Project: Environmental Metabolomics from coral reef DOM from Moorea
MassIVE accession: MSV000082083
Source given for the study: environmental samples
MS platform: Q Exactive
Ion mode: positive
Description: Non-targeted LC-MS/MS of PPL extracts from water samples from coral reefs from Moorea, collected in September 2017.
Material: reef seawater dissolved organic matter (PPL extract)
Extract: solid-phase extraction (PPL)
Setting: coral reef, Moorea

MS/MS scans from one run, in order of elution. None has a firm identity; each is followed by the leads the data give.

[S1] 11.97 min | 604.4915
87.044(7) C4H7O2+, 121.065(4) C8H9O+, 163.075(1) C10H11O2+, 177.127(22) C12H17O+, 207.102(12) C12H15O3+, 219.139(1) C14H19O2+, 263.164(15) C16H23O3+, 317.214(1), 362.427(1), 419.089(1),
434.326(1) C24H45NNaO4+, 577.846(1), 586.482(15) C35H65NNaO4+, 604.493(100) C35H67NNaO5+ (precursor)
Assignment: Best ion formula, uncertain: C35H67NNaO5+. Another ion of the same compound would help confirm this. (p = 0.81)

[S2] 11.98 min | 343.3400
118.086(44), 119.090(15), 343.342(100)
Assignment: Composition C21H44NO2+; not identified further. The selected precursor is its M+1 isotope peak. (p = 0.97)

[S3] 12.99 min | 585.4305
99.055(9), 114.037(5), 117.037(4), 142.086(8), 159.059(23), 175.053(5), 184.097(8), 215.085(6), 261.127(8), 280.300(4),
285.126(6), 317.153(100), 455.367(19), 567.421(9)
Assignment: Fragments with one fitting formula: 142.086 C7H12NO2+, 99.055 C4H7N2O+. Candidate ion formulas, none certain: C32H61N2O5S+, score 0.40.

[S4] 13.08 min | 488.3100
120.966(4), 145.998(4) C2H6NNaO3P+, 176.993(29) C3H7NaO5P+, 195.003(5) C3H9NaO6P+, 365.302(2), 427.259(3), 445.270(100) C21H43NaO6P+, 488.311(25) C23H48NNaO6P+ (precursor)
Assignment: Probably LPE O-18:1, C23H48NO6P, as [M+Na]+. (p = 0.72)
